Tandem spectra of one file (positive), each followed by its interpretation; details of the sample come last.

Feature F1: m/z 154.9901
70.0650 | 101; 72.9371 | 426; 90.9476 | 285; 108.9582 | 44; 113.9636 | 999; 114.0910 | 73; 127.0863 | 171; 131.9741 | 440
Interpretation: Likely inorganic or metal-containing ion. RT 270 s.

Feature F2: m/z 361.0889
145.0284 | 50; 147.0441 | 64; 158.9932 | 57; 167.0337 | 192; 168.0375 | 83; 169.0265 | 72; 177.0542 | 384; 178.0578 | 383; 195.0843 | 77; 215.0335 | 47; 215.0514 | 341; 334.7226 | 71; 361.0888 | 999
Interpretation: Tentatively 4-P-Coumaroylquinic acid, O=C(C=Cc1ccc(O)cc1)OC1C(O)CC(O)(C(=O)O)CC1O or a related isomer (C16H18O8, [M+Na]+). RT 267 s.
Candidates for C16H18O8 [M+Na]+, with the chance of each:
  O=C(C=Cc1ccc(O)cc1)OC1CC(O)(C(=O)O)CC(O)C1O, p=0.26
  4-P-Coumaroylquinic acid, O=C(C=Cc1ccc(O)cc1)OC1C(O)CC(O)(C(=O)O)CC1O, p=0.16
  O=C(C=Cc1ccc(O)cc1)OC(=O)C1(O)CC(O)C(O)C(O)C1, p=0.09
  O=C(C=Cc1ccc(O)cc1)OC1(C(=O)O)CC(O)C(O)C(O)C1, p=0.06
  not listed, p=0.43
Annotated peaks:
  145.0284 = C9H5O2+
  147.0441 = C9H7O2+
  158.9932 = C5H3O6+
  167.0337 = C8H7O4+
  169.0265 = C9H6NaO2+
  177.0542 = C10H9O3+
  215.0335 = C12H7O4+
  215.0514 = C7H12NaO6+
  361.0888 = C16H18NaO8+ (precursor)

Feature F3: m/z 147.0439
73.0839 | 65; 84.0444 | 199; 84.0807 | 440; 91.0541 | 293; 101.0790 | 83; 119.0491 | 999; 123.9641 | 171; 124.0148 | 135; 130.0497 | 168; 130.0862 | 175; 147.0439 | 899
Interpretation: Precursor loses CO to 119.0491. Low-mass fragments fit 91.0541 C7H7+, 84.0807 C5H10N+, 84.0444 C4H6NO+. Possible markers: 91.0541 (benzyl or tropylium), 84.0807 (lysine or pipecolate immonium), 84.0444 (glutamate or glutamine fragment). RT 266 s.

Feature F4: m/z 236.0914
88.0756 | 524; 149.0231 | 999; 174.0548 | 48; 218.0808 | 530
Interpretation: Tentatively 2-(morpholine-4-carbonyl)benzoic acid, O=C(O)c1ccccc1C(=O)N1CCOCC1 (C12H13NO4, [M+H]+). Class: Oxazinanes. RT 269 s.
Candidates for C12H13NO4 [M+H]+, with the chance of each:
  2-(morpholine-4-carbonyl)benzoic acid, O=C(O)c1ccccc1C(=O)N1CCOCC1, p=0.68
  not listed, p=0.32
Annotated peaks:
  88.0756 = C4H10NO+
  149.0231 = C8H5O3+
  174.0548 = C10H8NO2+
  218.0808 = C12H12NO3+

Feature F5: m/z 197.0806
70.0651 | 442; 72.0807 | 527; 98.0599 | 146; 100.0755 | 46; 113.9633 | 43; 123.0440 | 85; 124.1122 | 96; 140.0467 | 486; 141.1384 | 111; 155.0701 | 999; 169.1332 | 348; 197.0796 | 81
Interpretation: Precursor loses C2H2O to 155.0701. Low-mass fragments fit 155.0701 C8H11O3+, 123.0440 C7H7O2+. RT 275 s.

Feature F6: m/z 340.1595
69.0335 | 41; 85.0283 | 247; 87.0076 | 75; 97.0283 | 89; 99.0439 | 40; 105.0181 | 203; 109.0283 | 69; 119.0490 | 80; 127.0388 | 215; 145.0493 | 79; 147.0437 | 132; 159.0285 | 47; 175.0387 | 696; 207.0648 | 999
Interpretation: Tentative composition C13H26NO9+. RT 264 s.
Annotated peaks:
  69.0335 = C4H5O+
  85.0283 = C4H5O2+
  87.0076 = C3H3O3+
  97.0283 = C5H5O2+
  99.0439 = C5H7O2+
  105.0181 = C3H5O4+
  109.0283 = C6H5O2+
  119.0490 = C8H7O+
  127.0388 = C6H7O3+
  145.0493 = C6H9O4+
  147.0437 = C9H7O2+
  159.0285 = C6H7O5+
  175.0387 = C10H7O3+
  207.0648 = C11H11O4+

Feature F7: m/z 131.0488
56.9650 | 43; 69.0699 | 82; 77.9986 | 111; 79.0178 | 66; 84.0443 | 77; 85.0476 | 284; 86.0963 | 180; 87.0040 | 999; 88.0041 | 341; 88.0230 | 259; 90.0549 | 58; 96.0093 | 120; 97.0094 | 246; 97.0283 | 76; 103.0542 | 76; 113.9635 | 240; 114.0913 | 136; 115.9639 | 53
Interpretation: Low-mass fragments fit 103.0542 C8H7+, 79.0178 C5H3O+, 69.0699 C5H9+. RT 266 s.

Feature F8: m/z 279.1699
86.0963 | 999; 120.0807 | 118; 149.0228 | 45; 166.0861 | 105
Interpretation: Tentatively H-Leu-Phe-OH, CC(C)CC(N)C(=O)NC(Cc1ccccc1)C(=O)O or a related isomer (C15H22N2O3, [M+H]+). Class: Carboxylic acids and derivatives. RT 273 s.
Candidates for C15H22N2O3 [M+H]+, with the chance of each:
  H-Leu-Phe-OH, CC(C)CC(N)C(=O)NC(Cc1ccccc1)C(=O)O, p=0.52
  H-Ile-Phe, CCC(C)C(N)C(=O)NC(Cc1ccccc1)C(=O)O, p=0.06
  not listed, p=0.42
Annotated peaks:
  86.0963 = C5H12N+
  120.0807 = C8H10N+
  149.0228 = C8H5O3+
  166.0861 = C9H12NO2+

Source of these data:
Organism: Nicotiana benthamiana
Mass spectrometer: Q Exactive
Study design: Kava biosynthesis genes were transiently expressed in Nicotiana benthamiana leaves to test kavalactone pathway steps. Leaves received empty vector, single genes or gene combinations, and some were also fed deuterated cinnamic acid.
Run details: genotype: transient expression of PmSPS1 and CYP719A26
Data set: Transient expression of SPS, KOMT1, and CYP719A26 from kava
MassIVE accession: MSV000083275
